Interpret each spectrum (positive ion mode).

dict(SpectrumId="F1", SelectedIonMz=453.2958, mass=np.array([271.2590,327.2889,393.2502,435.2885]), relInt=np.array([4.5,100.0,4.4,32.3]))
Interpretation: Ion C22H46O7P+, likely [M+H]+ of C22H45O7P; structure open. Confidence 0.83. Retention 3.3 min.
Peak assignments: 327.2889 C20H39O3+; 435.2885 C22H44O6P+ (H2O lost)
Structure candidates for C22H45O7P [M+H]+, most likely first: 0.15 CCCCCCCCCCCCCCCCC(=O)OCC(O)COP(=O)(OC)OC (in silico); 0.85 something else

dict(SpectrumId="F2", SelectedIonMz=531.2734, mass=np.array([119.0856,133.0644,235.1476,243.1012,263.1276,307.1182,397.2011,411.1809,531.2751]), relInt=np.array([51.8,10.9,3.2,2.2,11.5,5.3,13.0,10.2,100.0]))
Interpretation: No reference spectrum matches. Formula candidates: C33H39O6+, score 0.53; C25H43N2O8S+, score 0.13. Under C33H39O6+: assigned ions: 411.1809 C24H27O6+, 397.2011 C24H29O5+, 307.1182 C16H19O6+, 263.1276 C15H19O4+, 243.1012 C15H15O3+, 235.1476 C18H19+, 133.0644 C9H9O+, 119.0856 C9H11+. Retention 3.1 min.

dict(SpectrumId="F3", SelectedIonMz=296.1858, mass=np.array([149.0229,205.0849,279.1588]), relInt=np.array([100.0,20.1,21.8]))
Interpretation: [M+NH4]+ of C16H22O4; probably Dibutyl phthalate, CCCCOC(=O)c1ccccc1C(=O)OCCCC or a near isomer. Likely class: Benzene and substituted derivatives. Confidence 0.90. Retention 3.4 min.
Peak assignments: 149.0229 C8H5O3+; 279.1588 C16H23O4+ (NH3 lost)
Structure candidates for C16H22O4 [M+NH4]+, most likely first: 0.45 Dibutyl phthalate, CCCCOC(=O)c1ccccc1C(=O)OCCCC; 0.03 Diisobutyl phthalate, CC(C)COC(=O)c1ccccc1C(=O)OCC(C)C; 0.52 something else

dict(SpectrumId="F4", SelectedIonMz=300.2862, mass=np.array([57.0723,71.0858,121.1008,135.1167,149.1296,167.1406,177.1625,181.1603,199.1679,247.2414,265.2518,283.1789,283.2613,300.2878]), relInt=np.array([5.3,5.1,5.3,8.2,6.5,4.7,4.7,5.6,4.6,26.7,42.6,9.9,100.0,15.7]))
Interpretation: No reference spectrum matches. No confident formula. By mass alone: 71.0858 C5H11+. Retention 3.1 min.

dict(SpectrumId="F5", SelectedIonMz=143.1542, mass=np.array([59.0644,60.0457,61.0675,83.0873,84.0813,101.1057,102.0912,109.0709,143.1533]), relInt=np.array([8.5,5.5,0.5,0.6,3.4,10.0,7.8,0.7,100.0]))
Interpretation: Tentative composition C8H19N2+. Another ion of the same compound would help confirm this. Retention 3.1 min.

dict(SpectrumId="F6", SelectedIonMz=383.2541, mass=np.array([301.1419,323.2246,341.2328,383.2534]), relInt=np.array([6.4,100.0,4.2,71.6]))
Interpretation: Tentative composition C20H40KO4+. Another ion of the same compound would help confirm this. Retention 3.2 min.

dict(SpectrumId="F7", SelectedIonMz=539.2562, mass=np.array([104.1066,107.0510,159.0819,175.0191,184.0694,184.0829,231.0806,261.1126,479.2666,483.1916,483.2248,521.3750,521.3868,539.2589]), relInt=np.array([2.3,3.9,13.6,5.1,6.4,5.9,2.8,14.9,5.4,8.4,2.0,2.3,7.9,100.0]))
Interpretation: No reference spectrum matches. No confident formula. Mass differences fit C4H8 to 483.1916. By mass alone: 104.1066 C5H14NO+. Commonly read as 104.1066 (choline), though other structures fit. Retention 3.0 min.

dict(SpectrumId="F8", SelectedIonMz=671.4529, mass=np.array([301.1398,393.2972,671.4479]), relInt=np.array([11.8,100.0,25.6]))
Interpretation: Tentative composition C38H64NaO8+. Confidence 0.69. Retention 3.4 min.
Peak assignments: 301.1398 C16H22NaO4+; 393.2972 C22H42NaO4+; 671.4479 C38H64NaO8+ precursor

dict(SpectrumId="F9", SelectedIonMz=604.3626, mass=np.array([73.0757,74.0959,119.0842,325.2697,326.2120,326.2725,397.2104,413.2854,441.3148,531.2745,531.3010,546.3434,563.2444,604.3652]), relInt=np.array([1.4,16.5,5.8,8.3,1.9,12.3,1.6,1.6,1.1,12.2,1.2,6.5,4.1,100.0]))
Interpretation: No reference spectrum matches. No confident formula. By mass alone: 74.0959 C4H12N+, 73.0757 C3H9N2+. Retention 2.9 min.

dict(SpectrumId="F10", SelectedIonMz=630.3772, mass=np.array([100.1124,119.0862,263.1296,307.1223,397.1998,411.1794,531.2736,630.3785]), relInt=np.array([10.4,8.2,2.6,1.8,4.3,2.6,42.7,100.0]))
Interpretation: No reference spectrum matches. Formula candidates: C39H52NO6+, score 0.25. By mass alone: 119.0862 C9H11+, 100.1124 C6H14N+. Retention 2.8 min.

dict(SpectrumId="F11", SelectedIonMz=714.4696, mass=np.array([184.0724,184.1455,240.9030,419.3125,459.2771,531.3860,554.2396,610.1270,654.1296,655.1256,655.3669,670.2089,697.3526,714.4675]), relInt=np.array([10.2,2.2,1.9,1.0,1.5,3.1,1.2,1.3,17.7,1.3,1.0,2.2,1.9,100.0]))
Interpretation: Tentative composition C38H69NO9P+. Retention 3.0 min.

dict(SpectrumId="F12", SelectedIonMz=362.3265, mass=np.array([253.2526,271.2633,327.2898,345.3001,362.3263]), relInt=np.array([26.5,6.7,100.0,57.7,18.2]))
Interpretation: Likely the lipid MG 17:0 (C20H40O4, [M+NH4]+). Confidence 0.83. Retention 3.2 min.
Peak assignments: 253.2526 C17H33O+; 271.2633 C17H35O2+ (C3H9NO2 lost); 327.2898 C20H39O3+ (H2O + NH3 lost); 345.3001 C20H41O4+ (NH3 lost); 362.3263 C20H44NO4+ precursor

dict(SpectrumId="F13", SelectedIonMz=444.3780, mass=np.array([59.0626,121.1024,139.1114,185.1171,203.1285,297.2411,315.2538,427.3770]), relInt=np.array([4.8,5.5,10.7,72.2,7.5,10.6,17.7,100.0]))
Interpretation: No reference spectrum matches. Formula candidates: C24H50N3O4+, score 0.15. Retention 3.1 min.

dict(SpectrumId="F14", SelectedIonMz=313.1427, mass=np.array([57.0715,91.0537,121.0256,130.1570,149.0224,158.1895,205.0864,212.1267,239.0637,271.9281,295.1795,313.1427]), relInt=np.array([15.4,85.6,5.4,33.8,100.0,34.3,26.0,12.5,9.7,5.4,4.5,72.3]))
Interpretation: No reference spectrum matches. No confident formula. By mass alone: 158.1895 C10H24N+, 91.0537 C7H7+. Commonly read as 91.0537 (benzyl or tropylium), though other structures fit. Retention 3.0 min.

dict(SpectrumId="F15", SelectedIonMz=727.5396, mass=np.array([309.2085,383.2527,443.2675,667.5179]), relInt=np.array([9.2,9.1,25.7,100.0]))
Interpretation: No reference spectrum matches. Formula candidates: C40H76N2O7P+, score 0.12. Mass differences fit C2H4O2 to 667.5179. Retention 3.3 min.

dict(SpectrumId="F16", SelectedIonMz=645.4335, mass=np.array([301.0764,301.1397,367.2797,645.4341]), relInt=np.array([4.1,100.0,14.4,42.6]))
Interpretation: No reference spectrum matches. Formula candidates: C33H61N2O10+, score 0.08. Retention 3.2 min.

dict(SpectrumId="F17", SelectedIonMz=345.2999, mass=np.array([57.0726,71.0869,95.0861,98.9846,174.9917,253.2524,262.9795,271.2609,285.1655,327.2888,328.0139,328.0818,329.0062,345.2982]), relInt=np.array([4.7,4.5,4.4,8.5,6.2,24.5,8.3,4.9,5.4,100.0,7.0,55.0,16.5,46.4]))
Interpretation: Tentative composition C20H41O4+. The call may need more than this one scan. Confidence 0.54. Retention 3.4 min.
Peak assignments: 95.0861 C7H11+; 253.2524 C17H33O+ (C3H8O3 lost); 327.2888 C20H39O3+ (H2O lost); 345.2982 C20H41O4+ precursor

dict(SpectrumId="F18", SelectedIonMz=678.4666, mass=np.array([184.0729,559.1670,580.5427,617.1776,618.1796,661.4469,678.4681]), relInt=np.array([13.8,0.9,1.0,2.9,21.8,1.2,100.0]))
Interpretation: Tentative composition C35H69NO9P+. Retention 2.9 min.

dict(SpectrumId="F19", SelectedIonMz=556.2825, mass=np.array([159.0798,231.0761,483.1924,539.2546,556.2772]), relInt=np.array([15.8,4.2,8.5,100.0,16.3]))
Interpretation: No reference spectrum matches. Formula candidates: C30H39FN3O6+, score 0.15; C30H42N3O5S+, score 0.15. Mass differences fit NH3 to 539.2546. Retention 2.9 min.

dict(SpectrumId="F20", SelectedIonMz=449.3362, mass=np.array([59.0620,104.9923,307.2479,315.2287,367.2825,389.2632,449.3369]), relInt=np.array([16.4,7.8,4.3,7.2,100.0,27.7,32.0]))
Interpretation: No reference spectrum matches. Formula candidates: C26H45N2O4+, score 0.15. Retention 3.2 min.

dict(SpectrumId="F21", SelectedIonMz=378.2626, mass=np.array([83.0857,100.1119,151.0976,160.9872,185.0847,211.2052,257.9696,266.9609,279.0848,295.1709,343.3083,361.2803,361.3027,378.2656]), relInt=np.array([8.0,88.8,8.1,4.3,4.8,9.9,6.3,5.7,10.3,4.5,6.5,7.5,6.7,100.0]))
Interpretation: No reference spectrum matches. Formula candidates: C22H36NO4+, score 0.09. By mass alone: 100.1119 C6H14N+, 83.0857 C6H11+. Retention 3.1 min.

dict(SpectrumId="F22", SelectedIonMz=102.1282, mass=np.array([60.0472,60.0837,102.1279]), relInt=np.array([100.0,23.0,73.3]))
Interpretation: Tentative composition C6H16N+. Retention 3.0 min.

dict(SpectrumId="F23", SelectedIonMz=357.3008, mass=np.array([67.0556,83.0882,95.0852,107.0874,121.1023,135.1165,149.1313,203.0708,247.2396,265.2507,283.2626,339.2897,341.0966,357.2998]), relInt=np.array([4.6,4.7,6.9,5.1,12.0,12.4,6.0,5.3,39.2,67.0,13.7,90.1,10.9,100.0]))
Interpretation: Tentative composition C21H41O4+. Another ion of the same compound would help confirm this. Retention 2.9 min.

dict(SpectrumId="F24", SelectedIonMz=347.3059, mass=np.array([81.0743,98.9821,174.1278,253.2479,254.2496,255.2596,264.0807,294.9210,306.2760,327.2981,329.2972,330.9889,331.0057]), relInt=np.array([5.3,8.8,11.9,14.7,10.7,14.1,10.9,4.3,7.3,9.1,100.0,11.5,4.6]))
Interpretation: Tentative composition C20H41O4+. The selected precursor is its M+2 isotope peak. Retention 3.2 min.

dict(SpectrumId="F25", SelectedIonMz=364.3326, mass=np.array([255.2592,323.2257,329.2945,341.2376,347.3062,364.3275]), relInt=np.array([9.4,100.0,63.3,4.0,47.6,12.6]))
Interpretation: Tentative composition C20H44NO4+. The selected precursor is its M+2 isotope peak. Retention 3.3 min.

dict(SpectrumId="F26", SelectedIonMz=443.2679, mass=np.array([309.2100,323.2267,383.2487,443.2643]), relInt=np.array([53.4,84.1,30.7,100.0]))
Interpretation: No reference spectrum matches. Formula candidates: C21H39N4O4S+, score 0.11. Mass differences fit C2H4O2 to 383.2487. Retention 3.3 min.

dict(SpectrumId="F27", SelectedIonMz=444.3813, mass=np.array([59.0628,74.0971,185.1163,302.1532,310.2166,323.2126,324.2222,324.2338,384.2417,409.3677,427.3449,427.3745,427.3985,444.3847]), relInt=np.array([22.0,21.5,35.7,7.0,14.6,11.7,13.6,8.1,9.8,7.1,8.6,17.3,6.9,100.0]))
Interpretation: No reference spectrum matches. No confident formula. By mass alone: 74.0971 C4H12N+. Retention 3.4 min.

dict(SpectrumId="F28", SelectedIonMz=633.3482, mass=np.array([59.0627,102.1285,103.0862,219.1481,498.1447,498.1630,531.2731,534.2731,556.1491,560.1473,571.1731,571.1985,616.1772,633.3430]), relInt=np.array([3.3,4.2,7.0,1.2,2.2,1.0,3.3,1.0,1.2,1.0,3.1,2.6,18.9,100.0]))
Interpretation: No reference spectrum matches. No confident formula. By mass alone: 103.0862 C4H11N2O+, 102.1285 C6H16N+. Retention 2.8 min.

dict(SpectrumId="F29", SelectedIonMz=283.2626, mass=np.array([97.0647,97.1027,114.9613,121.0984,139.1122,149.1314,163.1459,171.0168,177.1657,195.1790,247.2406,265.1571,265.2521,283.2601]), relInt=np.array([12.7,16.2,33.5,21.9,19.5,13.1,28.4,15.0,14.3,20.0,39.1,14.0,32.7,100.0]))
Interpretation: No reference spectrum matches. No confident formula. Mass differences fit H2O to 265.2521, 2 H2O to 247.2406. By mass alone: 139.1122 C9H15O+. Retention 3.1 min.

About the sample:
Source: Mus musculus
Study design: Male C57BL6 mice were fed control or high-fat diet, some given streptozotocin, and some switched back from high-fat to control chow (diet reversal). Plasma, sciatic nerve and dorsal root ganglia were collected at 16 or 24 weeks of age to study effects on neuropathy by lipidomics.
Treatment: control diet
Strain: C57BL/6
Time: 16 weeks of age
Material: plasma
Project: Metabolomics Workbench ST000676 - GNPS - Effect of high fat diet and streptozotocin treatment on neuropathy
